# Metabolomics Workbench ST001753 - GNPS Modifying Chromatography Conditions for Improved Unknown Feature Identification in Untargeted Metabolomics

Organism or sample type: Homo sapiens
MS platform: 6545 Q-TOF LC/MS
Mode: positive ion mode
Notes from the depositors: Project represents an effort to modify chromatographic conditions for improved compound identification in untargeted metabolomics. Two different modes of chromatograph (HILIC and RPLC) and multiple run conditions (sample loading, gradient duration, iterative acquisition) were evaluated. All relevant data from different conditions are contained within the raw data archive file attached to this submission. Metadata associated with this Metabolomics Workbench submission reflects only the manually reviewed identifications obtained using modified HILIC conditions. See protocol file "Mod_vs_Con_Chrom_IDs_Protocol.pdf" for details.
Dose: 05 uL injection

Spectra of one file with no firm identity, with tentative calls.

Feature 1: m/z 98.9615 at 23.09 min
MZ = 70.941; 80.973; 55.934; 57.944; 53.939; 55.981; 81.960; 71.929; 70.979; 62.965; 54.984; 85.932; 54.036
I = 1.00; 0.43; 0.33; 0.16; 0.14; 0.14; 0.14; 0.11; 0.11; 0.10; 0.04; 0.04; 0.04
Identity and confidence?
Likely inorganic or metal-containing ion. Estimated probability 0.80.

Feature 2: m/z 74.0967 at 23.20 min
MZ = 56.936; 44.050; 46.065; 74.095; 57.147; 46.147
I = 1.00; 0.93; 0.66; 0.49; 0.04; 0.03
ion = -; C2H6N+ loss of C2H6; C2H8N+ loss of C2H4; -; -; -
What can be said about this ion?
Best ion formula, uncertain: C4H12N+. Estimated probability 0.50.

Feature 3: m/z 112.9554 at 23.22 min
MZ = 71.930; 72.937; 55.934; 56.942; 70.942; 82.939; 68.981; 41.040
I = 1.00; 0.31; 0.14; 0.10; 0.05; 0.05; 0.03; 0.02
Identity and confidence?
Likely inorganic or metal-containing ion. Estimated probability 0.80.

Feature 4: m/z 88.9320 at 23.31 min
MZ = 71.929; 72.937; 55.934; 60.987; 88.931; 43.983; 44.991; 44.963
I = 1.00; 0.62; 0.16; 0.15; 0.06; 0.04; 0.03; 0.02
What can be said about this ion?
Likely inorganic or metal-containing ion. Estimated probability 0.80.

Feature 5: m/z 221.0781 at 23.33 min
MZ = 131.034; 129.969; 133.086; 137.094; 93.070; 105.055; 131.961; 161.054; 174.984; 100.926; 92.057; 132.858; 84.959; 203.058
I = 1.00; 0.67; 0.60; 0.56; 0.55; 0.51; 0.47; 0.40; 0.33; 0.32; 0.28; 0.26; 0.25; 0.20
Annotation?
Fragments with one fitting formula: 133.086 C6H13O3+, 131.034 C5H7O4+, 105.055 C4H9O3+, 93.070 C7H9+.

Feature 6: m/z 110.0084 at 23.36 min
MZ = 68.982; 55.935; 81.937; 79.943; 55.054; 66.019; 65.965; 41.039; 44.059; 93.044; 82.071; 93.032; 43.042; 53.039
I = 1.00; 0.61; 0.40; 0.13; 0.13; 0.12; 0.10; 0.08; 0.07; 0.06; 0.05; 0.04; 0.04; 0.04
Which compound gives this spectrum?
Likely inorganic or metal-containing ion. Estimated probability 0.80.

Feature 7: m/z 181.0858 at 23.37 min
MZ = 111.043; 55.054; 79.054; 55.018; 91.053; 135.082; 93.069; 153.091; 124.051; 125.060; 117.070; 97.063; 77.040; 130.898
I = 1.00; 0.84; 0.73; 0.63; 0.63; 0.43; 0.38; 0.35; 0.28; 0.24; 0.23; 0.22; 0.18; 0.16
ion = -; C4H7+; C6H7+; C3H3O+; -; -; C7H9+ loss of C3H4O3; C9H13O2+ loss of CO; C7H8O2+•; C7H9O2+ loss of C3H4O; C9H9+ loss of CH2O2 + H2O; -; -; -
Best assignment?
Best ion formula, uncertain: C10H13O3+. The call may need more than this one scan. Estimated probability 0.82.

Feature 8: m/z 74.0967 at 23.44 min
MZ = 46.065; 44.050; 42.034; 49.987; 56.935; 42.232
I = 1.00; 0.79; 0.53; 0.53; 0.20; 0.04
ion = C2H8N+ loss of C2H4; C2H6N+ loss of C2H6; -; -; -; -
Which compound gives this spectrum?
Best ion formula, uncertain: C4H12N+. The call may need more than this one scan. Estimated probability 0.62.

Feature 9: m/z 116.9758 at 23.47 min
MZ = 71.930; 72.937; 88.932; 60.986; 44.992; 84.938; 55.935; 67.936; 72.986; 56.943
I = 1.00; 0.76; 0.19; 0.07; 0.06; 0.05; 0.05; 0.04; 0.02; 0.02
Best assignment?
Likely inorganic or metal-containing ion. Estimated probability 0.80.

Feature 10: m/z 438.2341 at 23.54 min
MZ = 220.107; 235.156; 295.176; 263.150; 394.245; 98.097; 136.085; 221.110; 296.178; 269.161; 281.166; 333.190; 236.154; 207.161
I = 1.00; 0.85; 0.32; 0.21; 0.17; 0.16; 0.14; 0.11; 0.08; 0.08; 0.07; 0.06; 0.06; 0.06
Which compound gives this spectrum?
Neutral losses: CO2 to 394.245, C8H13NO5 to 235.156.

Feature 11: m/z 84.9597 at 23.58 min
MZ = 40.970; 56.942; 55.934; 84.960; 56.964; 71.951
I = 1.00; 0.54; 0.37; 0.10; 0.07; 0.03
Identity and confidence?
Likely inorganic or metal-containing ion. Estimated probability 0.80.

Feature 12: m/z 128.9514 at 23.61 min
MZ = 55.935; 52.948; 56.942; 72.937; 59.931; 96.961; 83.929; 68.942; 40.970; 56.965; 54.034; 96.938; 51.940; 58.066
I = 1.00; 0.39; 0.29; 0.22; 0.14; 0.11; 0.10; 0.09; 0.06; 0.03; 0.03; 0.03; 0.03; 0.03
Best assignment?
Likely inorganic or metal-containing ion. Estimated probability 0.80.

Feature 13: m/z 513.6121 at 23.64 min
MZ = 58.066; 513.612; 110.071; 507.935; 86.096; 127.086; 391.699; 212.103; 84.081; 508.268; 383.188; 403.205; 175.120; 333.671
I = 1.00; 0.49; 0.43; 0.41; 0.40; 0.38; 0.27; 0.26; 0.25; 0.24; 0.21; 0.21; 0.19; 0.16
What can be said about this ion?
Fragments with one fitting formula: 127.086 C6H11N2O+, 110.071 C5H8N3+, 86.096 C5H12N+, 84.081 C5H10N+, 58.066 C3H8N+.

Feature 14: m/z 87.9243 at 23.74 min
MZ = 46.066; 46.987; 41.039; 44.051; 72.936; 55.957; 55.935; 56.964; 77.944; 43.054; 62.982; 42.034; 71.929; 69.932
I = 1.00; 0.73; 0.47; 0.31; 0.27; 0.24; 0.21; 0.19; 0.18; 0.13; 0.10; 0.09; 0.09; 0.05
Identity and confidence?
Unassigned.

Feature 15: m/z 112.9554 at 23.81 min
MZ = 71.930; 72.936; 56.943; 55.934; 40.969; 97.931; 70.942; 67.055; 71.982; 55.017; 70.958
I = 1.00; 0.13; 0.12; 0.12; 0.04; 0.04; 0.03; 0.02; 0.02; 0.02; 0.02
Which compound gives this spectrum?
Likely inorganic or metal-containing ion. Estimated probability 0.80.

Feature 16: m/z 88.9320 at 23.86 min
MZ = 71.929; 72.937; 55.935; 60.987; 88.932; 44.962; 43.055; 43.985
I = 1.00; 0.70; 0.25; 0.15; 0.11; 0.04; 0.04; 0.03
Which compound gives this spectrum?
Likely inorganic or metal-containing ion. Estimated probability 0.80.

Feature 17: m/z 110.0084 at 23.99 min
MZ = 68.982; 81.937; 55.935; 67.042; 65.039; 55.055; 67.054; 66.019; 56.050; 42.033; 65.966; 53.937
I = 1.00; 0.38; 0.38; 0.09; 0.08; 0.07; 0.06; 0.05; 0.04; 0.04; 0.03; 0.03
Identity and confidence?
Likely inorganic or metal-containing ion. Estimated probability 0.80.

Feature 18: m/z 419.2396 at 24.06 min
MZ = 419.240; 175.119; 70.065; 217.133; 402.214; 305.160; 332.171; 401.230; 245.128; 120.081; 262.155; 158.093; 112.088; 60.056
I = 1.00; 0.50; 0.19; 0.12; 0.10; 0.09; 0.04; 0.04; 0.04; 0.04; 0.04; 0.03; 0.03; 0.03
ion = precursor; C6H15N4O2+; C4H8N+; C13H17N2O+; C20H28N5O4+ loss of NH3; C15H21N4O3+; C16H22N5O3+ loss of C4H9NO; C20H29N6O3+ loss of H2O; C14H17N2O2+; C8H10N+; C14H20N3O2+; C6H12N3O2+; C5H10N3+; -
Which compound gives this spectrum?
[M+H]+ of C20H30N6O4; probably prolylphenylalanylarginine, NC(N)=NCCCC(NC(=O)C(Cc1ccccc1)NC(=O)C1CCCN1)C(=O)O or a near isomer. Class: Polypeptides. Estimated probability 0.76.
Structure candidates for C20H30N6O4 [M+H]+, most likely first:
prolylphenylalanylarginine, NC(N)=NCCCC(NC(=O)C(Cc1ccccc1)NC(=O)C1CCCN1)C(=O)O: 0.76
not listed: 0.24

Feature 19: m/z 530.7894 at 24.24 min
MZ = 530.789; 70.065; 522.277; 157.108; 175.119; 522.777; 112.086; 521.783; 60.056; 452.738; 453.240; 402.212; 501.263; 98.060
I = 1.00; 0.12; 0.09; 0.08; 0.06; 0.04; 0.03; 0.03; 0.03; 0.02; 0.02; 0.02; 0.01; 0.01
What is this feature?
Fragments with one fitting formula: 157.108 C6H13N4O+, 112.086 C5H10N3+, 98.060 C5H8NO+, 70.065 C4H8N+.

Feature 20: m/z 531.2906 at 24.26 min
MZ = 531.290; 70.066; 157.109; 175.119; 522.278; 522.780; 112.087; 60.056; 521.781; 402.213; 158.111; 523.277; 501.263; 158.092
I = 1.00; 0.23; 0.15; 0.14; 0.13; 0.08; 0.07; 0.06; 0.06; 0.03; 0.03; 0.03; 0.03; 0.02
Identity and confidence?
Fragments with one fitting formula: 158.092 C6H12N3O2+, 157.109 C6H13N4O+, 112.087 C5H10N3+, 70.066 C4H8N+.

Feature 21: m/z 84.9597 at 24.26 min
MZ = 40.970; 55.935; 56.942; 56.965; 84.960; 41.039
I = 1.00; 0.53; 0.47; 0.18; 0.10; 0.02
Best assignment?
Likely inorganic or metal-containing ion. Estimated probability 0.80.

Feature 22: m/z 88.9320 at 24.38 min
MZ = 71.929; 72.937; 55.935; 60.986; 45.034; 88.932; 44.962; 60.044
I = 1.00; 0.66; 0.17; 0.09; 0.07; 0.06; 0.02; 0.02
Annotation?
Likely inorganic or metal-containing ion. Estimated probability 0.80.

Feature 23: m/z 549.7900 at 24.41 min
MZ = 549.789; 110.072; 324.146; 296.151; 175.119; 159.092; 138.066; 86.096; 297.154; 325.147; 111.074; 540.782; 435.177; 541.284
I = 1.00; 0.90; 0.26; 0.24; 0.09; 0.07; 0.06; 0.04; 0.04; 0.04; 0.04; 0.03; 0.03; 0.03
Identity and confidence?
Fragments with one fitting formula: 159.092 C10H11N2+, 138.066 C6H8N3O+, 110.072 C5H8N3+.

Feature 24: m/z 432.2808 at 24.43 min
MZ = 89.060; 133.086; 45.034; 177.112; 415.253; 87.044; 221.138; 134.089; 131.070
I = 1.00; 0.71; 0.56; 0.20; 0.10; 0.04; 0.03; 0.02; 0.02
ion = C4H9O2+ (*CCOCCO); C6H13O3+ (*CCOCCOCCO); C2H5O+; C8H17O4+ (*CCOCCOCCOCCO); C18H39O10+ loss of NH3; -; -; -; -
What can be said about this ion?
Likely Nonaethylene glycol, OCCOCCOCCOCCOCCOCCOCCOCCOCCO (C18H38O10, [M+NH4]+). Class: Organooxygen compounds. Estimated probability 0.86.
Structure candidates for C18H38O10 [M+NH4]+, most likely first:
Nonaethylene glycol, OCCOCCOCCOCCOCCOCCOCCOCCOCCO: 0.86
not listed: 0.14

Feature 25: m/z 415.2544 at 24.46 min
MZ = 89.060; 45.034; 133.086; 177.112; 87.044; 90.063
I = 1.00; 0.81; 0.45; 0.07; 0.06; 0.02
ion = C4H9O2+ (*CCOCCO); C2H5O+; C6H13O3+ (*CCOCCOCCO); C8H17O4+ (*CCOCCOCCOCCO); C4H7O2+; -
Which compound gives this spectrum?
Likely Nonaethylene glycol, OCCOCCOCCOCCOCCOCCOCCOCCOCCO (C18H38O10, [M+H]+). Class: Organooxygen compounds. Estimated probability 0.72.
Structure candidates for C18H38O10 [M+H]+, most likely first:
Nonaethylene glycol, OCCOCCOCCOCCOCCOCCOCCOCCOCCO: 0.72
not listed: 0.28

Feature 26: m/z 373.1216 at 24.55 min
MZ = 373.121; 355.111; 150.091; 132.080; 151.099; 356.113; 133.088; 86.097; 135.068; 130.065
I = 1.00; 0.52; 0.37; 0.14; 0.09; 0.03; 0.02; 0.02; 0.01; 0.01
ion = precursor; C19H19N2O3S+ loss of H2O; C9H12NO+ (*CCc1ccc(C(C)O)cn1); C9H10N+; C9H13NO+•; -; -; -; -; -
What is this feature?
Likely Hydroxypioglitazone, CC(O)c1ccc(CCOc2ccc(CC3SC(=O)NC3=O)cc2)nc1 (C19H20N2O4S, [M+H]+). Class: Phenol ethers. Estimated probability 0.84.
Structure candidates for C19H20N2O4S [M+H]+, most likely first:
Hydroxypioglitazone, CC(O)c1ccc(CCOc2ccc(CC3SC(=O)NC3=O)cc2)nc1: 0.84
CCc1ccc(C(O)COc2ccc(CC3SC(=O)NC3=O)cc2)nc1: 0.06
not listed: 0.10

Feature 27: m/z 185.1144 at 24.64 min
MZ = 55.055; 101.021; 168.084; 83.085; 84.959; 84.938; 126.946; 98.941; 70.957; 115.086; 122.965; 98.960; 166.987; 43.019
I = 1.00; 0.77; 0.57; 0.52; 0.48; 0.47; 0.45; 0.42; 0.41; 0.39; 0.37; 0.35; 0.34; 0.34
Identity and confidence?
Unknown.

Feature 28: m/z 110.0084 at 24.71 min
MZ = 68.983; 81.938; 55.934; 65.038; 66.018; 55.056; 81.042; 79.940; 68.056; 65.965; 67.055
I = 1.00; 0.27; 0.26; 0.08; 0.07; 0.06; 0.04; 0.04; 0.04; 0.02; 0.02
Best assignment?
Likely inorganic or metal-containing ion. Estimated probability 0.80.

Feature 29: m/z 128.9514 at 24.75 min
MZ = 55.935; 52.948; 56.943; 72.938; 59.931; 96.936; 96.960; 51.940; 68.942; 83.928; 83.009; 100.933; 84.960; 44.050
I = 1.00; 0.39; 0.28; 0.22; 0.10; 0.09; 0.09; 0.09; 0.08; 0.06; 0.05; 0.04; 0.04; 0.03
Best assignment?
Likely inorganic or metal-containing ion. Estimated probability 0.80.
